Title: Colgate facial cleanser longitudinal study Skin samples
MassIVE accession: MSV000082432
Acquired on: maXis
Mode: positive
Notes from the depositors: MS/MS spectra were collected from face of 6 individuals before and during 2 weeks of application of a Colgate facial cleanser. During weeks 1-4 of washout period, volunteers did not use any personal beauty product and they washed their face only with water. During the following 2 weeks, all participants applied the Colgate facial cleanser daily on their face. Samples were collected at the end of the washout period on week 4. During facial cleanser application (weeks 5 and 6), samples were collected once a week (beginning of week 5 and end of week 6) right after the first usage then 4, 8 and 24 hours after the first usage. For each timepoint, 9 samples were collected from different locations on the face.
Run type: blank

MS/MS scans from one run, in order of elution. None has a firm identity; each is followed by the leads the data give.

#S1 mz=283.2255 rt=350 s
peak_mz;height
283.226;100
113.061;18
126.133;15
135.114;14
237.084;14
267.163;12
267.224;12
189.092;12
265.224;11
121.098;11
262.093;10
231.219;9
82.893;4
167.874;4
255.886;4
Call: Ion formula probably C17H31O3+. A better scan would help confirm this.

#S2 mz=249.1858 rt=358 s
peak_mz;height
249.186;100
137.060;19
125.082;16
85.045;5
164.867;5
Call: Ion formula probably C16H25O2+.

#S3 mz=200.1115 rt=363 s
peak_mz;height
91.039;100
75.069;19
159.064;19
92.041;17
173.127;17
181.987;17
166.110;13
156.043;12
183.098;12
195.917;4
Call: C6H18NO6+; most likely C6H14O6 as [M+NH4]+. No structure assigned. A better scan would help confirm this.
Assigned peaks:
  91.039 C3H7O3+

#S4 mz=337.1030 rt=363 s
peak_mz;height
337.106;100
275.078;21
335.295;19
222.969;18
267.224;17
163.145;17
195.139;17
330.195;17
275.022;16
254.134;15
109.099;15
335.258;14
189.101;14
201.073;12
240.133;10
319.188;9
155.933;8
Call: The ion is C18H18NaO5+. This ion alone may not settle the call. Much of the strong signal is not assigned to this ion.

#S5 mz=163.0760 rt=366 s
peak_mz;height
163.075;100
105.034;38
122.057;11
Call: Ion formula probably C10H11O2+.
Chance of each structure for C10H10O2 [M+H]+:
  Benzoylacetone, CC(=O)CC(=O)c1ccccc1, p=7%
  Allyl benzoate, C=CCOC(=O)c1ccccc1, p=6%
  not listed, p=87%
Assigned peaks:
  105.034 C7H5O+
  163.075 C10H11O2+ (precursor)

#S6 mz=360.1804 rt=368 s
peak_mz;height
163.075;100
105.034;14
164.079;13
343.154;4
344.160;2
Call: Tentatively Di(propylene glycol) dibenzoate, CC(COCC(C)OC(=O)c1ccccc1)OC(=O)c1ccccc1 (C20H22O5, [M+NH4]+). Class: Benzene and substituted derivatives.
Chance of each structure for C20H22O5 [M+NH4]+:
  Di(propylene glycol) dibenzoate, CC(COCC(C)OC(=O)c1ccccc1)OC(=O)c1ccccc1, p=63%
  2-(2-benzoyloxypropoxy)propyl benzoate, CC(COC(=O)c1ccccc1)OCC(C)OC(=O)c1ccccc1, p=14%
  2-(1-benzoyloxypropan-2-yloxy)propyl benzoate, CC(COC(=O)c1ccccc1)OC(C)COC(=O)c1ccccc1, p=6%
  3-(3-benzoyloxypropoxy)propyl benzoate, O=C(OCCCOCCCOC(=O)c1ccccc1)c1ccccc1, p=4%
  not listed, p=13%
Assigned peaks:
  105.034 C7H5O+
  163.075 C10H11O2+

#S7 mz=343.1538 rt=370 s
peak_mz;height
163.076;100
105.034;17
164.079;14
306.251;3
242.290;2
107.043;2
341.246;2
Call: Tentatively Di(propylene glycol) dibenzoate, CC(COCC(C)OC(=O)c1ccccc1)OC(=O)c1ccccc1 (C20H22O5, [M+H]+). A better scan would help confirm this.
Chance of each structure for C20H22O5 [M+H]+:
  Di(propylene glycol) dibenzoate, CC(COCC(C)OC(=O)c1ccccc1)OC(=O)c1ccccc1, p=51%
  2-(2-benzoyloxypropoxy)propyl benzoate, CC(COC(=O)c1ccccc1)OCC(C)OC(=O)c1ccccc1, p=7%
  3-(3-benzoyloxypropoxy)propyl benzoate, O=C(OCCCOCCCOC(=O)c1ccccc1)c1ccccc1, p=6%
  not listed, p=36%
Assigned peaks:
  105.034 C7H5O+
  163.076 C10H11O2+

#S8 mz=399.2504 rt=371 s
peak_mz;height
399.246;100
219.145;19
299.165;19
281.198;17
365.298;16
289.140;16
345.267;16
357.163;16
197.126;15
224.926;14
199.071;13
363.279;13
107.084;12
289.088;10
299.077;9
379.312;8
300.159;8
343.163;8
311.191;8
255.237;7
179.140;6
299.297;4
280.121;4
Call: The ion is C18H40O7P+. A better scan would help confirm this.

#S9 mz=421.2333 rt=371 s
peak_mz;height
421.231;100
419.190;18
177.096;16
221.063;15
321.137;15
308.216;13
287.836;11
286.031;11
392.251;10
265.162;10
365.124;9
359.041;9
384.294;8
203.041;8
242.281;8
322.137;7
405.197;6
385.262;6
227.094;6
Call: Ion formula probably C18H39NaO7P+. A better scan would help confirm this.

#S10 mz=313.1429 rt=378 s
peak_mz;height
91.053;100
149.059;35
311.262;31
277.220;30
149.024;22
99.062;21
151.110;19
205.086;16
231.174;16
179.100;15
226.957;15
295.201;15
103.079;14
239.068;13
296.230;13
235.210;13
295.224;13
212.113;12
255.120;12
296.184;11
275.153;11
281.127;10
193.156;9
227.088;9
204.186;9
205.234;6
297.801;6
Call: The ion is C19H21O4+. Much of the strong signal is not assigned to this ion.

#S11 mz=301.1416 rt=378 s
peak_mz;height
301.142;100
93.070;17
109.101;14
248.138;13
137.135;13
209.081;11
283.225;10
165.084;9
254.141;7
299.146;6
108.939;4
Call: C16H22NaO4+; most likely C16H22O4 as [M+Na]+. No structure assigned. A better scan would help confirm this.
Chance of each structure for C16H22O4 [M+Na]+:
  Dibutyl phthalate, CCCCOC(=O)c1ccccc1C(=O)OCCCC, p=25%
  not listed, p=75%
Assigned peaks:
  93.070 C7H9+
  109.101 C8H13+
  209.081 C11H13O4+
  301.142 C16H22NaO4+ (precursor)

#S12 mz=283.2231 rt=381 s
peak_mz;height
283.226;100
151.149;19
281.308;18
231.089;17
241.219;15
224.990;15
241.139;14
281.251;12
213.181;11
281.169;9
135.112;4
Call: Ion formula probably C15H32NaO3+. This ion alone may not settle the call.

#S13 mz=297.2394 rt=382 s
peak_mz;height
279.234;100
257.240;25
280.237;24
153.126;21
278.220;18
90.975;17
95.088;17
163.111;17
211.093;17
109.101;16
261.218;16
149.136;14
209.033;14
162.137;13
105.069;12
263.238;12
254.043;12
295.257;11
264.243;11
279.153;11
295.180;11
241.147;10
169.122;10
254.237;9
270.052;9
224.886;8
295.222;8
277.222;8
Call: Neutral losses: 2 H2O to 261.218. No formula scored well. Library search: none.

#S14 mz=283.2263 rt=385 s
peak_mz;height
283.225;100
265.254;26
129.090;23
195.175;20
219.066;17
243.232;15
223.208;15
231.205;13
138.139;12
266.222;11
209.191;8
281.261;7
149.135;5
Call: Ion formula probably C17H31O3+. This ion alone may not settle the call.
Assigned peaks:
  129.090 C7H13O2+
  195.175 C13H23O+
  209.191 C14H25O+
  283.225 C17H31O3+ (precursor)

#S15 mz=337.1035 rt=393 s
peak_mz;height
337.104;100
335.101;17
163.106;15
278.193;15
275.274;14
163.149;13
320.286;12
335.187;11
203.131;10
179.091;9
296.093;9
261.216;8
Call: The ion is C18H18NaO5+. This ion alone may not settle the call.
